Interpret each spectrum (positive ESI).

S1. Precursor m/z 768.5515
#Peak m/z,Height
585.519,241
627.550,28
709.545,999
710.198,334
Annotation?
Ion formula probably C41H80NNaO8P+. This scan alone may not settle the call. Eluted at 1178 s.

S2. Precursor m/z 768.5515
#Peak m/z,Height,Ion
146.982,999,C2H5NaO4P+
184.074,169,
453.238,25,
563.505,433,C36H67O4+
585.487,689,
709.480,253,C38H71NaO8P+
768.554,107,precursor
Which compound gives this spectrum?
C41H80NNaO8P+; most likely C41H80NO8P as [M+Na]+. No structure assigned. Eluted at 1178 s.

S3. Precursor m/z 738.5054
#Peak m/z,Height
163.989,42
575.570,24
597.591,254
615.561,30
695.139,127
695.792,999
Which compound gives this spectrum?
Ion formula probably C39H74NNaO8P+. Much of the strong signal is not assigned to this ion. Eluted at 1160 s.

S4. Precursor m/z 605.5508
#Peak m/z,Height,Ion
135.049,77,
137.073,87,
149.172,59,
151.180,86,
163.173,39,
165.124,65,
177.167,31,
179.177,25,
223.214,26,
247.257,189,
249.265,80,
265.252,999,C18H33O+
266.172,22,
267.270,380,
303.303,38,
321.347,205,
323.309,39,
531.562,144,
549.533,38,
Identity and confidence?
Ion formula probably C39H73O4+. Eluted at 1150 s.

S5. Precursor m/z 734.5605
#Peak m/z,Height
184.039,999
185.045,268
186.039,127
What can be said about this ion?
Candidate ion formulas, none certain: C40H80NO8S+ 0.11. Eluted at 1138 s.

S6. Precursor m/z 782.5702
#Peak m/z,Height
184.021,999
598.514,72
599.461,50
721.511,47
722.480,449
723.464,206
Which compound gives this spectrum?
Ion formula probably C44H81NO8P+. This scan alone may not settle the call. Eluted at 1139 s.

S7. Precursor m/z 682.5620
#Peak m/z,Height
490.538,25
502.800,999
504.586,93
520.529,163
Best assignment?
Ion formula C40H76NO7+; adduct and structure open. This scan alone may not settle the call. Much of the strong signal is not assigned to this ion. Eluted at 1151 s.

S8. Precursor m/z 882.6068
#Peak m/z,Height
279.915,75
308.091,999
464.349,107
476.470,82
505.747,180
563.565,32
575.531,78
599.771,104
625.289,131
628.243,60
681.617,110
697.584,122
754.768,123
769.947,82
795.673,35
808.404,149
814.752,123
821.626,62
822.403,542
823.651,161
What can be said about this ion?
Ion formula probably C45H89NO13P+. This ion alone may not settle the call. Much of the strong signal is not assigned to this ion. Eluted at 1133 s.

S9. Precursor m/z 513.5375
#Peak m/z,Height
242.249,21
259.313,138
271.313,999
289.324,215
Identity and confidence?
Likely inorganic or metal-containing ion. This scan alone may not settle the call. Eluted at 1188 s.

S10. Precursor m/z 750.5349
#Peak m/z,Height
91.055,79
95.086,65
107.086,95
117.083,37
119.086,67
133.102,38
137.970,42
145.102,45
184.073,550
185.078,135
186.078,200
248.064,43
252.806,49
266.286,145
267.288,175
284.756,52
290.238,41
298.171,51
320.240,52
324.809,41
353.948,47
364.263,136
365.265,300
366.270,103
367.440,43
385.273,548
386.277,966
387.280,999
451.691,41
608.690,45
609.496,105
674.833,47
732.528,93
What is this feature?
Fragments with one fitting formula: 119.086 C9H11+, 107.086 C8H11+, 95.086 C7H11+, 91.055 C7H7+. Eluted at 1188 s.

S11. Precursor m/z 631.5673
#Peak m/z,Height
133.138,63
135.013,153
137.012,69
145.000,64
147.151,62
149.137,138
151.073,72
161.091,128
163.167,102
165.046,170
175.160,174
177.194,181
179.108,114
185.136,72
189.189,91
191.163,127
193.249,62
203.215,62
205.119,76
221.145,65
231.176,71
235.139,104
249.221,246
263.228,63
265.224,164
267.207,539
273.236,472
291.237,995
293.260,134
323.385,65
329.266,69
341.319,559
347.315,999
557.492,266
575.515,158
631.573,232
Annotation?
Ion formula probably C41H75O4+. Much of the strong signal is not assigned to this ion. Eluted at 1165 s.

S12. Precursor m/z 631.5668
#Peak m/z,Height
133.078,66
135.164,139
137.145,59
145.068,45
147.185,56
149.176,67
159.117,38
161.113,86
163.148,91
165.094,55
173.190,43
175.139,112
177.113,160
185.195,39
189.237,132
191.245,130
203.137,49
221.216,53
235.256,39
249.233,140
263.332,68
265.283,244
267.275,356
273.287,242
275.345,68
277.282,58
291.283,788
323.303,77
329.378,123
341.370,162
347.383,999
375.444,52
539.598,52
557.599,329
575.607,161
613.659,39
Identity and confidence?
Ion formula probably C41H75O4+. This scan alone may not settle the call. Much of the strong signal is not assigned to this ion. Eluted at 1155 s.

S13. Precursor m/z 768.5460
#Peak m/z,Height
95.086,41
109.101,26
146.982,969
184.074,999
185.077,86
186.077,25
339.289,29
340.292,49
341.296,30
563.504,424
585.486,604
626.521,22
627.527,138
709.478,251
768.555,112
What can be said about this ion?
Ion formula probably C43H77NO8P+. The selected precursor is its M+2 isotope peak. Eluted at 1168 s.

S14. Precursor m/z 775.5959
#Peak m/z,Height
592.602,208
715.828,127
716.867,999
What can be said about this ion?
Ion formula probably C42H84N2O8P+. This scan alone may not settle the call. Much of the strong signal is not assigned to this ion. Eluted at 1173 s.

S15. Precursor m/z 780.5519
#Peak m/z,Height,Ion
146.982,999,C2H5NaO4P+
237.222,23,
265.253,22,
439.223,35,
467.254,30,
575.505,416,C37H67O4+
597.487,699,
721.479,230,C39H71NaO8P+
780.553,98,precursor
Annotation?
C42H80NNaO8P+; most likely C42H80NO8P as [M+Na]+. No structure assigned. Likely class: Glycerophospholipids. Eluted at 1128 s.

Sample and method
Source: Homo sapiens
MS platform: LTQ Orbitrap Velos
Sample metadata: time: 48 h; strain: HEK293T; material: cells
Title: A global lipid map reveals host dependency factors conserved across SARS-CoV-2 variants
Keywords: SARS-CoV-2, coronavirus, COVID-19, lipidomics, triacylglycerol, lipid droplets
